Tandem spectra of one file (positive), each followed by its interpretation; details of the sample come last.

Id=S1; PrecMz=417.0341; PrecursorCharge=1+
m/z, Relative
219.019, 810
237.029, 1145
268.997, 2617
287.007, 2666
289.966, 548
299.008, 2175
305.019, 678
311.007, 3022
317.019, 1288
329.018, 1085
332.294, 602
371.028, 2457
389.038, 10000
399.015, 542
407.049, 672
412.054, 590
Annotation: Reads as metal adduct ion. Eluted at 2.3 min.

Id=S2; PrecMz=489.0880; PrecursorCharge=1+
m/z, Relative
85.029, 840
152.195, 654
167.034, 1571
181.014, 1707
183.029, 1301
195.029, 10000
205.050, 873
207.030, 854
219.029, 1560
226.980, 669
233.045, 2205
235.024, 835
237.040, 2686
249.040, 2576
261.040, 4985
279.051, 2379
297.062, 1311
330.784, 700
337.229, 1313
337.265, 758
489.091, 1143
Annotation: Tentative composition C19H21O15+. Eluted at 2.3 min.
Assigned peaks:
m/z 489.091 C19H21O15+ (precursor)
m/z 297.062 C13H13O8+
m/z 279.051 C13H11O7+
m/z 261.040 C13H9O6+
m/z 249.040 C12H9O6+
m/z 237.040 C11H9O6+
m/z 235.024 C11H7O6+
m/z 233.045 C12H9O5+
m/z 219.029 C11H7O5+
m/z 207.030 C10H7O5+
m/z 205.050 C11H9O4+
m/z 195.029 C9H7O5+
m/z 183.029 C8H7O5+
m/z 181.014 C8H5O5+
m/z 167.034 C8H7O4+
m/z 85.029 C4H5O2+

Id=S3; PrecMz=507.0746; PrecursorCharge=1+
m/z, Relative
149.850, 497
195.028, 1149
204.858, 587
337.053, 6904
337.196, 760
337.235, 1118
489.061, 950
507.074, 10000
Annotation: Likely formula C20H20O14 ([M+Na]+, ion C20H20NaO14+). This scan alone may not settle the call. Eluted at 2.4 min.
Assigned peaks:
m/z 507.074 C20H20NaO14+ (precursor)
m/z 337.053 C13H14NaO9+
m/z 195.028 C9H7O5+

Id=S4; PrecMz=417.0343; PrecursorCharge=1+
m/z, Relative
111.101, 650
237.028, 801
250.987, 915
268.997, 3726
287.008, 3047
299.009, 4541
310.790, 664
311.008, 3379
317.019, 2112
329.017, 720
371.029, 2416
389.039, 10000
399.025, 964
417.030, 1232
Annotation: Reads as metal adduct ion. Eluted at 2.4 min.

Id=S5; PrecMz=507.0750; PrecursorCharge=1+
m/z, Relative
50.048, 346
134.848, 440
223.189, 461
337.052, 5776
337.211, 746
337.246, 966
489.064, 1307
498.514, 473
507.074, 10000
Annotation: Ion formula C20H20NaO14+; adduct and structure open. This scan alone may not settle the call. Eluted at 2.4 min.
Assigned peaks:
m/z 507.074 C20H20NaO14+ (precursor)
m/z 489.064 C20H18NaO13+
m/z 337.052 C13H14NaO9+

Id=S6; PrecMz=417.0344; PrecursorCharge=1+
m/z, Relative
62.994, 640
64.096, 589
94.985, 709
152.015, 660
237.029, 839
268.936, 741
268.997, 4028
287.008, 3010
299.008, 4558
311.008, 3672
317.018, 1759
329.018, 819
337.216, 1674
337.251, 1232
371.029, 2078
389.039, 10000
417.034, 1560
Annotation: Reads as metal adduct ion. Eluted at 2.4 min.

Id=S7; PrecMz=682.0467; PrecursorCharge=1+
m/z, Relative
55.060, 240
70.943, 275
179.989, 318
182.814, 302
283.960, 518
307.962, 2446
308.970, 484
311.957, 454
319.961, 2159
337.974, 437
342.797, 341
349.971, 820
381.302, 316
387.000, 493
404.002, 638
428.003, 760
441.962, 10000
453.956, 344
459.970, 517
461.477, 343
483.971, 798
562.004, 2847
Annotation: Reads as inorganic or metal-containing ion. Eluted at 2.4 min.

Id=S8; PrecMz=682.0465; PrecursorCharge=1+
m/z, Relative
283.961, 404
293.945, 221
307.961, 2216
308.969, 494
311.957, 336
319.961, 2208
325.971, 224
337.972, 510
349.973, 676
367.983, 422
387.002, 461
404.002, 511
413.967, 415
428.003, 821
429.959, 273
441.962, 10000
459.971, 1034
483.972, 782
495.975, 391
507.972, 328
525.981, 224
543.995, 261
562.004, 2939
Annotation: Reads as inorganic or metal-containing ion. Eluted at 2.5 min.

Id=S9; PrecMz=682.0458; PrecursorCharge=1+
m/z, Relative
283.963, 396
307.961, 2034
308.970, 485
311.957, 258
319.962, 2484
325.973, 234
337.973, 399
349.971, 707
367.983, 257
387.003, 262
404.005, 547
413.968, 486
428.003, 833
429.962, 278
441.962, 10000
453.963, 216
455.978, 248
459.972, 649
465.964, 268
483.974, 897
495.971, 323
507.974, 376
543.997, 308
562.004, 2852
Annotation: Reads as inorganic or metal-containing ion. Eluted at 2.5 min.

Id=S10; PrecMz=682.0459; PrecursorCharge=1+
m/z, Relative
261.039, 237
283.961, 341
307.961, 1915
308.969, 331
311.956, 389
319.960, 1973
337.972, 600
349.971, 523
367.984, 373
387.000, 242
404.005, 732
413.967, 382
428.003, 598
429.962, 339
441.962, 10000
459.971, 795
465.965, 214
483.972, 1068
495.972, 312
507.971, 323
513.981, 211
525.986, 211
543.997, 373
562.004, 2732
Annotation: Reads as inorganic or metal-containing ion. Eluted at 2.5 min.

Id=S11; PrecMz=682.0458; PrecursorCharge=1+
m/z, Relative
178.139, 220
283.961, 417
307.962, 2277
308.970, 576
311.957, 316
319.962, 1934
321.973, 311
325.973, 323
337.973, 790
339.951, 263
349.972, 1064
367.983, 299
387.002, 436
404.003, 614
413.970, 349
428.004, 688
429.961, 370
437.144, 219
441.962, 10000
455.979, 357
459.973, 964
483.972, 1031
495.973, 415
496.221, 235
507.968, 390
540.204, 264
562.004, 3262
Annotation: Reads as inorganic or metal-containing ion. Eluted at 2.5 min.

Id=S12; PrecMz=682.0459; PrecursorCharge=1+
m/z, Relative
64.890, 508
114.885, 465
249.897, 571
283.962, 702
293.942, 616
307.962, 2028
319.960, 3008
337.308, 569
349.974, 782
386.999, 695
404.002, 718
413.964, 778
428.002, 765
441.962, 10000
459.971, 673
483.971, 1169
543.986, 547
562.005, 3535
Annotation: Reads as inorganic or metal-containing ion. Eluted at 2.6 min.

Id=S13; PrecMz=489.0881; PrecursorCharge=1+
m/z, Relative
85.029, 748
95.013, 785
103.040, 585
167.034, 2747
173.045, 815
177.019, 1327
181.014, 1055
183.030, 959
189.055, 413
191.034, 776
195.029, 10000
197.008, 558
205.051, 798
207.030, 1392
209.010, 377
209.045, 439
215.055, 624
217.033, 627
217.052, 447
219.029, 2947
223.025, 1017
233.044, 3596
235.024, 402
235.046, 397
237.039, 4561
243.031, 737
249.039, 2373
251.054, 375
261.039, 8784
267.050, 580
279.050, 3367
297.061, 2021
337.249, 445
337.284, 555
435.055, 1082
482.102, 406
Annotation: Tentative composition C19H21O15+. Eluted at 3.1 min.
Assigned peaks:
m/z 435.055 C19H15O12+
m/z 297.061 C13H13O8+
m/z 279.050 C13H11O7+
m/z 267.050 C12H11O7+
m/z 261.039 C13H9O6+
m/z 249.039 C12H9O6+
m/z 237.039 C11H9O6+
m/z 235.024 C11H7O6+
m/z 233.044 C12H9O5+
m/z 223.025 C10H7O6+
m/z 219.029 C11H7O5+
m/z 215.055 C9H11O6+
m/z 209.045 C10H9O5+
m/z 207.030 C10H7O5+
m/z 205.051 C11H9O4+
m/z 197.008 C8H5O6+
m/z 195.029 C9H7O5+
m/z 191.034 C10H7O4+
m/z 189.055 C11H9O3+
m/z 183.030 C8H7O5+
m/z 181.014 C8H5O5+
m/z 177.019 C9H5O4+
m/z 173.045 C7H9O5+
m/z 167.034 C8H7O4+
m/z 103.040 C4H7O3+
m/z 95.013 C5H3O2+
m/z 85.029 C4H5O2+

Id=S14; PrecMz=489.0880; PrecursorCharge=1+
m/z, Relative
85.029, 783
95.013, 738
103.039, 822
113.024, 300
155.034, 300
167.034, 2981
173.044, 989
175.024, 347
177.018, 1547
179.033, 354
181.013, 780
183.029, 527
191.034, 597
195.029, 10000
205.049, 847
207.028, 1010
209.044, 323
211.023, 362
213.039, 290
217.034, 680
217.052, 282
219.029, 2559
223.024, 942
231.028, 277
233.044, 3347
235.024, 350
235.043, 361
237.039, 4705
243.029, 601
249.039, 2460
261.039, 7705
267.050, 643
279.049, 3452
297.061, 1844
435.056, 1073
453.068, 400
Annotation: Tentative composition C19H21O15+. Eluted at 3.1 min.
Assigned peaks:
m/z 453.068 C19H17O13+
m/z 435.056 C19H15O12+
m/z 297.061 C13H13O8+
m/z 279.049 C13H11O7+
m/z 267.050 C12H11O7+
m/z 261.039 C13H9O6+
m/z 249.039 C12H9O6+
m/z 243.029 C13H7O5+
m/z 237.039 C11H9O6+
m/z 233.044 C12H9O5+
m/z 223.024 C10H7O6+
m/z 219.029 C11H7O5+
m/z 217.034 C8H9O7+
m/z 207.028 C10H7O5+
m/z 205.049 C11H9O4+
m/z 195.029 C9H7O5+
m/z 191.034 C10H7O4+
m/z 183.029 C8H7O5+
m/z 181.013 C8H5O5+
m/z 177.018 C9H5O4+
m/z 173.044 C7H9O5+
m/z 167.034 C8H7O4+
m/z 103.039 C4H7O3+
m/z 95.013 C5H3O2+
m/z 85.029 C4H5O2+

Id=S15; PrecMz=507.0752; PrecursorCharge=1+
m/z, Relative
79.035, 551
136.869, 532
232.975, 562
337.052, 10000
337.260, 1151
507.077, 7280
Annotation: Tentative composition C20H20NaO14+. Eluted at 3.4 min.
Possible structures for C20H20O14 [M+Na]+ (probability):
O=C(O)c1cc(O)c(O)c(OC2OC(COC(=O)c3cc(O)c(O)c(O)c3)C(O)C(O)C2O)c1: 12%
O=C(O)c1cc(O)c(OC2OC(COC(=O)c3cc(O)c(O)c(O)c3)C(O)C(O)C2O)c(O)c1: 4%
something else: 84%
Assigned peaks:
m/z 507.077 C20H20NaO14+ (precursor)
m/z 337.052 C13H14NaO9+

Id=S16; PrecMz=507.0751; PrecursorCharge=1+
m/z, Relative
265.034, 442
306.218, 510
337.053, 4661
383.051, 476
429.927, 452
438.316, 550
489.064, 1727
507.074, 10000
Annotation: Likely formula C20H20O14 ([M+Na]+, ion C20H20NaO14+). Eluted at 3.5 min.
Possible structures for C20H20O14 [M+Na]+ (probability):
O=CC(O)(COC(=O)c1cc(O)c(O)c(O)c1)C(O)C(O)COC(=O)c1cc(O)c(O)c(O)c1: 5%
O=CC(OC(=O)c1cc(O)c(O)c(O)c1)C(O)C(O)C(O)COC(=O)c1cc(O)c(O)c(O)c1: 3%
O=C(OCC(O)C(O)C(OC(=O)c1cc(O)c(O)c(O)c1)C(=O)CO)c1cc(O)c(O)c(O)c1: 3%
Hamamelitannin, O=C(OCC1OC(O)C(O)(COC(=O)c2cc(O)c(O)c(O)c2)C1O)c1cc(O)c(O)c(O)c1: 3%
something else: 86%
Assigned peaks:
m/z 507.074 C20H20NaO14+ (precursor)
m/z 489.064 C20H18NaO13+
m/z 337.053 C13H14NaO9+
m/z 265.034 C12H9O7+

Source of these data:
Sample origin: Ardisia crenata
Mass spectrometer: Orbitrap Fusion
Setting: botanical garden, adult live plants
Material: leaf
Data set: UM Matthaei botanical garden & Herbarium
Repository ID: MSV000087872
